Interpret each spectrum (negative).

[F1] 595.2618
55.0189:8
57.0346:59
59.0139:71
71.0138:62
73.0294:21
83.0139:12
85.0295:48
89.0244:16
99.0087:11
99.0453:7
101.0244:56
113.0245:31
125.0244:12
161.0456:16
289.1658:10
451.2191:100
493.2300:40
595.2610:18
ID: Tentative formulas, best first: C26H43O15- (score 0.81, explains 100%). Assuming C26H43O15-: peaks explained: 493.2300 C22H37O12-, 451.2191 C20H35O11-, 289.1658 C14H25O6-, 161.0456 C6H9O5-, 125.0244 C6H5O3-, 113.0245 C5H5O3-, 101.0244 C4H5O3-, 99.0453 C5H7O2-, 99.0087 C4H3O3-, 89.0244 C3H5O3-, 85.0295 C4H5O2-, 83.0139 C4H3O2-, 73.0294 C3H5O2-, 71.0138 C3H3O2-, 59.0139 C2H3O2-, 57.0346 C3H5O-, 55.0189 C3H3O-. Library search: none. CE 27.5.

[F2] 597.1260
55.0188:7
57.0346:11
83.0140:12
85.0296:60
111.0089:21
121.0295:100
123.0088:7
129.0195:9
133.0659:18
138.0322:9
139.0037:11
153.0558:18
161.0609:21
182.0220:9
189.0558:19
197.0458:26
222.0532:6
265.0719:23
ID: Tentative formulas, best first: C29H25O14- (score 0.67, explains 100%). If right, neutral C29H26O14, [M-H]-. Assuming C29H25O14-: fragment formulas: 265.0719 C13H13O6-, 197.0458 C9H9O5-, 189.0558 C11H9O3-, 161.0609 C10H9O2-, 153.0558 C8H9O3-, 133.0659 C9H9O-, 129.0195 C5H5O4-, 121.0295 C7H5O2-, 111.0089 C5H3O3-, 85.0296 C4H5O2-, 83.0140 C4H3O2-, 57.0346 C3H5O-, 55.0188 C3H3O-. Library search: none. CE 27.5.

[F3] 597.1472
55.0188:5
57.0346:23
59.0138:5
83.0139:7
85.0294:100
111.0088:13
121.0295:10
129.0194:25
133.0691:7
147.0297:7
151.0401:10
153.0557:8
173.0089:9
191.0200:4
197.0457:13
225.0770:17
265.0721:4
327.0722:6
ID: Tentative formulas, best first: C26H29O16- (score 0.86, explains 93%). If right, neutral C26H30O16, [M-H]-. Assuming C26H29O16-: main product ions: 327.0722 C14H15O9-, 265.0721 C13H13O6-, 225.0770 C11H13O5-, 197.0457 C9H9O5-, 173.0089 C6H5O6-, 153.0557 C8H9O3-, 151.0401 C8H7O3-, 147.0297 C5H7O5-, 129.0194 C5H5O4-, 121.0295 C7H5O2-, 111.0088 C5H3O3-, 85.0294 C4H5O2-, 83.0139 C4H3O2-, 59.0138 C2H3O2-, 57.0346 C3H5O-, 55.0188 C3H3O-. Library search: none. CE 27.5.

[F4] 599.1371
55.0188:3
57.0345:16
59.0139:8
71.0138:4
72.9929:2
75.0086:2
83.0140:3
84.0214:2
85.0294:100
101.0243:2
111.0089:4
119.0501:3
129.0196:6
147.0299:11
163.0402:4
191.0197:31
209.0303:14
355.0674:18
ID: Low-mass fragments fit 147.0299 C5H7O5-, 129.0196 C5H5O4-, 85.0294 C4H5O2-, 59.0139 C2H3O2-, 57.0345 C3H5O-. No confident formula. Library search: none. CE 27.5.

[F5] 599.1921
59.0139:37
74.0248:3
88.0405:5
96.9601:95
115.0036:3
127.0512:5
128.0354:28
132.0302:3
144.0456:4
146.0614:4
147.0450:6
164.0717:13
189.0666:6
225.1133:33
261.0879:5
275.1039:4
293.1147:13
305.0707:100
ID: Low-mass fragments fit 128.0354 C5H6NO3-, 127.0512 C5H7N2O2-, 88.0405 C3H6NO2-, 59.0139 C2H3O2-. No confident formula. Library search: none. CE 27.5.

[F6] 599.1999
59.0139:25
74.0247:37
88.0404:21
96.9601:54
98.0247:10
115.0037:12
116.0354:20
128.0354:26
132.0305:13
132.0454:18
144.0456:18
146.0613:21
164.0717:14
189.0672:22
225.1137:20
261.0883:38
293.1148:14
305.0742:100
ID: Low-mass fragments fit 128.0354 C5H6NO3-, 116.0354 C4H6NO3-, 115.0037 C4H3O4-, 98.0247 C4H4NO2-, 88.0404 C3H6NO2-, 74.0247 C2H4NO2-, 59.0139 C2H3O2-. Possible markers: 74.0247 (glycinate). Tentative formulas, best first: C29H35N4O6S2- (score 0.08, explains 100%). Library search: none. CE 27.5.

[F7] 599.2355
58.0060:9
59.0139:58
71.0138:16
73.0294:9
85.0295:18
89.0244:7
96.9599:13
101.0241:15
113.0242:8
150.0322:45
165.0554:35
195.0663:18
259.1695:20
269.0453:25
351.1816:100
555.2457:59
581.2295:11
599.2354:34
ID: Mass differences fit CO2 to 555.2457. Tentative formulas, best first: C28H39O14- (score 0.79, explains 92%). If right, neutral C28H40O14, [M-H]-. Assuming C28H39O14-: assigned ions: 555.2457 C27H39O12-, 351.1816 C19H27O6-, 269.0453 C15H9O5-, 259.1695 C17H23O2-, 195.0663 C10H11O4-, 165.0554 C9H9O3-, 113.0242 C5H5O3-, 101.0241 C4H5O3-, 89.0244 C3H5O3-, 85.0295 C4H5O2-, 73.0294 C3H5O2-, 71.0138 C3H3O2-, 59.0139 C2H3O2-. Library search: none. CE 27.5.

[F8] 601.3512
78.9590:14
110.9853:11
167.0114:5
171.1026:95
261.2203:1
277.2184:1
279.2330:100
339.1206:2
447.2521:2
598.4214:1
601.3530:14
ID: Ion C31H54O9P-, likely [M-H]- of C31H55O9P; structure open. Class: Glycerophospholipids. CE 27.5.
Candidates for C31H55O9P [M-H]-, with the chance of each: CCCCCC=CCC=CCCCCCCCC(=O)OCC(COP(=O)(O)OC)OC(=O)CCCCCCCC=O (in silico): 0.10; CCCCCC=CCC=CCCCCCCCC(=O)OC(COC(=O)CCCCCCCC=O)COP(=O)(O)OC (in silico): 0.08; not listed: 0.82
Peak formulas, by exact mass: 601.3530 C31H54O9P- precursor; 279.2330 C18H31O2-; 171.1026 C9H15O3-; 167.0114 C4H8O5P-; 110.9853 CH4O4P-; 78.9590 O3P-

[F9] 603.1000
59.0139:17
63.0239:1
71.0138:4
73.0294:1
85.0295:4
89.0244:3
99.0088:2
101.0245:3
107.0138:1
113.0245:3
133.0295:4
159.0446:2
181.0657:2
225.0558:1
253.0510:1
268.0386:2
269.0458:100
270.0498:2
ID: Ion C27H23O16-, likely [M-H]- of C27H24O16; structure open. CE 27.5.
Peak formulas, by exact mass: 269.0458 C15H9O5-; 59.0139 C2H3O2-

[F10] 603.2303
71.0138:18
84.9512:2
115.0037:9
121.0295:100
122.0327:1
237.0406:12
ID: Tentative formulas, best first: C27H39O15- (score 0.88, explains 89%). Assuming C27H39O15-: peaks explained: 237.0406 C11H9O6-, 121.0295 C7H5O2-, 115.0037 C4H3O4-, 71.0138 C3H3O2-. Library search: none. CE 27.5.

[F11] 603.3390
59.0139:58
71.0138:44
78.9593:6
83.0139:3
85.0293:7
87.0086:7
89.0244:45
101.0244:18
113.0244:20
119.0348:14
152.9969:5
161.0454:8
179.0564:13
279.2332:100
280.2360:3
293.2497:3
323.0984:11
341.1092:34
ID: [M-H]- of C30H52O12; a weak lead is CCCCCC=CCC=CCCCCCCCC(=O)OCC1OC(OC2OC(CO)C(O)C(O)C2O)C(O)C(O)C1O or something close to it. CE 27.5.
Candidates for C30H52O12 [M-H]-, with the chance of each: CCCCCC=CCC=CCCCCCCCC(=O)OCC1OC(OC2(CO)OC(CO)C(O)C2O)C(O)C(O)C1O: 0.16; CCCCCC=CCC=CCCCCCCCC(=O)OCC1(OC2OC(CO)C(O)C(O)C2O)OC(CO)C(O)C1O: 0.11; CCCCCC=CCC=CCCCCCCCC(=O)OCC1OC(OC2OC(CO)C(O)C(O)C2O)C(O)C(O)C1O: 0.10; CCCCCC=CCC=CCCCCCCCC(=O)OC1(C2(CO)OC(CO)C(O)C2O)OC(CO)C(O)C(O)C1O: 0.05; CCCCCCCCCCCCCC=CC=CC(=O)OC1C(OC2OC(CO)C(O)C(O)C2O)OC(CO)C(O)C1O: 0.04; not listed: 0.54
Peak formulas, by exact mass: 341.1092 C12H21O11-; 323.0984 C12H19O10-; 279.2332 C18H31O2-; 179.0564 C6H11O6-; 161.0454 C6H9O5-; 119.0348 C4H7O4-; 113.0244 C5H5O3-; 101.0244 C4H5O3-; 89.0244 C3H5O3-; 87.0086 C3H3O3-; 85.0293 C4H5O2-; 71.0138 C3H3O2-; 59.0139 C2H3O2-

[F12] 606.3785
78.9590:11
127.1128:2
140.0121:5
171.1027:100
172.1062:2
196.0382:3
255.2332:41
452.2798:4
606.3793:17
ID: A weak lead: PE 25:1;O, C30H58NO9P, [M-H]-. CE 27.5.
Peak formulas, by exact mass: 606.3793 C30H57NO9P- precursor; 255.2332 C16H31O2-; 171.1027 C9H15O3-; 140.0121 C2H7NO4P-; 78.9590 O3P-

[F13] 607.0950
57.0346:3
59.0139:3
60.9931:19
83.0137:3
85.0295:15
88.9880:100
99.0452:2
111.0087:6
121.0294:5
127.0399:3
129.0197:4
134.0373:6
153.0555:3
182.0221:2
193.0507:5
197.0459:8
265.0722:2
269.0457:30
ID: Tentative formulas, best first: C26H23O17- (score 0.75, explains 100%); C18H29N2O17P2- (score 0.10, explains 100%). If right, neutral C26H24O17, [M-H]-. Assuming C26H23O17-: fragment formulas: 269.0457 C15H9O5-, 197.0459 C9H9O5-, 193.0507 C10H9O4-, 121.0294 C7H5O2-, 111.0087 C5H3O3-, 88.9880 C2HO4-, 85.0295 C4H5O2-, 60.9931 CHO3-. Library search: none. CE 27.5.

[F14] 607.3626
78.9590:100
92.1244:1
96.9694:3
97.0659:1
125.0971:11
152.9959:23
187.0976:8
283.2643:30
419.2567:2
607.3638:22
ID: A weak lead: PA 27:1;O2, C30H57O10P, [M-H]-. CE 27.5.
Peak formulas, by exact mass: 607.3638 C30H56O10P- precursor; 283.2643 C18H35O2-; 187.0976 C9H15O4-; 152.9959 C3H6O5P-; 125.0971 C8H13O-; 78.9590 O3P-

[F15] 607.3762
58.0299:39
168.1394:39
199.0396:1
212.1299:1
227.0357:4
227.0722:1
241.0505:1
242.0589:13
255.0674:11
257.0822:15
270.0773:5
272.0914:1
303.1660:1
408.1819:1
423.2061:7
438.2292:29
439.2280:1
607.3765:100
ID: Low-mass fragments fit 168.1394 C10H18NO-, 58.0299 C2H4NO-. No confident formula. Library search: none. CE 27.5.

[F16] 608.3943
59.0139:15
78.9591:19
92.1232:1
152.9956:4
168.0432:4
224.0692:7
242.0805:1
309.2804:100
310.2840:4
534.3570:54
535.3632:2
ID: Probably LPC 20:1, C28H56NO7P, as [M+CH3COO]-. CE 27.5.
Peak formulas, by exact mass: 534.3570 C27H53NO7P- (loss of C3H6O2); 309.2804 C20H37O2-; 224.0692 C7H15NO5P-; 152.9956 C3H6O5P-; 78.9591 O3P-; 59.0139 C2H3O2-

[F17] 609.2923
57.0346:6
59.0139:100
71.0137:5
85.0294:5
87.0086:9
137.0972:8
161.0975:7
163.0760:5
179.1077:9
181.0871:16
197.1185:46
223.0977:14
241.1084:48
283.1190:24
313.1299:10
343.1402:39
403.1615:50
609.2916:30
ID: Best ion formula, uncertain: C31H45O12-. CE 27.5.
Peak formulas, by exact mass: 609.2916 C31H45O12- precursor; 403.1615 C18H27O10-; 343.1402 C16H23O8-; 313.1299 C15H21O7-; 283.1190 C14H19O6-; 241.1084 C12H17O5-; 223.0977 C12H15O4-; 197.1185 C11H17O3-; 181.0871 C10H13O3-; 179.1077 C11H15O2-; 163.0760 C10H11O2-; 161.0975 C11H13O-; 137.0972 C9H13O-; 87.0086 C3H3O3-; 85.0294 C4H5O2-; 71.0137 C3H3O2-; 59.0139 C2H3O2-; 57.0346 C3H5O-

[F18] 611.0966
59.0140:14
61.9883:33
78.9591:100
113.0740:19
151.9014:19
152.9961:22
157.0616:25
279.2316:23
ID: Low-mass fragments fit 157.0616 C6H9N2O3-, 59.0140 C2H3O2-. No confident formula. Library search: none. CE 27.5.

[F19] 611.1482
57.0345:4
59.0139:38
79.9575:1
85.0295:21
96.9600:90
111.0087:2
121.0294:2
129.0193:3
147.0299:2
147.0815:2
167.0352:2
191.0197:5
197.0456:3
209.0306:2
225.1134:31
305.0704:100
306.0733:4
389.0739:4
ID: Possibly a dimer of the ion at 305.0704. Low-mass fragments fit 85.0295 C4H5O2-, 59.0139 C2H3O2-. No confident formula. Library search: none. CE 27.5.

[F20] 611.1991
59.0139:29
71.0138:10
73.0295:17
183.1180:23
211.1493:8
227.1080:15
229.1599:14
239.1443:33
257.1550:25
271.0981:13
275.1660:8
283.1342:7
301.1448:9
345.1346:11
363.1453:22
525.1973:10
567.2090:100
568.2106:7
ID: Best ion formula, uncertain: C28H35O15-. CE 27.5.
Peak formulas, by exact mass: 567.2090 C27H35O13- (loss of CO2); 525.1973 C25H33O12- (loss of C3H2O3); 363.1453 C19H23O7-; 345.1346 C19H21O6-; 301.1448 C18H21O4-; 283.1342 C18H19O3-; 275.1660 C17H23O3-; 271.0981 C16H15O4-; 257.1550 C17H21O2-; 239.1443 C17H19O-; 229.1599 C16H21O-; 227.1080 C15H15O2-; 211.1493 C16H19-; 183.1180 C14H15-; 73.0295 C3H5O2-; 71.0138 C3H3O2-; 59.0139 C2H3O2-

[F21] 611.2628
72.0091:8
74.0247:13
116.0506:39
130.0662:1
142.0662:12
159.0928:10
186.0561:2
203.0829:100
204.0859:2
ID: Low-mass fragments fit 159.0928 C10H11N2-, 142.0662 C10H8N-, 116.0506 C8H6N-, 74.0247 C2H4NO2-, 72.0091 C2H2NO2-. No confident formula. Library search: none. CE 27.5.

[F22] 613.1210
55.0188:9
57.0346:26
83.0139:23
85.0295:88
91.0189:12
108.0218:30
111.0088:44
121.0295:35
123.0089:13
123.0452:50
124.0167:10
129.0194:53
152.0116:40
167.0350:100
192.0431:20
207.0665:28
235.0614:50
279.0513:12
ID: Tentative formulas, best first: C29H25O15- (score 0.69, explains 100%). If right, neutral C29H26O15, [M-H]-. Assuming C29H25O15-: fragments: 279.0513 C13H11O7-, 235.0614 C12H11O5-, 207.0665 C11H11O4-, 167.0350 C8H7O4-, 129.0194 C5H5O4-, 123.0452 C7H7O2-, 121.0295 C7H5O2-, 111.0088 C5H3O3-, 85.0295 C4H5O2-, 83.0139 C4H3O2-, 57.0346 C3H5O-, 55.0188 C3H3O-. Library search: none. CE 27.5.

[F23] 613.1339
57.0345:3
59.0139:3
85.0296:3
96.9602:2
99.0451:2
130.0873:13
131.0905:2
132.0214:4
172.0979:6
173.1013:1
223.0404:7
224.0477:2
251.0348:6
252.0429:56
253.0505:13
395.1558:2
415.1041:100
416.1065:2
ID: Low-mass fragments fit 172.0979 C8H14NO3-, 130.0873 C6H12NO2-. No confident formula. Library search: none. CE 27.5.

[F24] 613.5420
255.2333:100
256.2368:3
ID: Composition C37H73O6-; not identified further. CE 27.5.
Peak formulas, by exact mass: 255.2333 C16H31O2-

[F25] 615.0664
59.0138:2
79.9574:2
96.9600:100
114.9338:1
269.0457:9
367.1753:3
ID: Tentative formulas, best first: C24H23O17S- (score 0.48, explains 85%). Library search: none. CE 27.5.

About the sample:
Study organism: Glycine max
MS platform: Q Exactive
Title: Reference metabolome of Glycine max, several tissues, redundant spectra removed
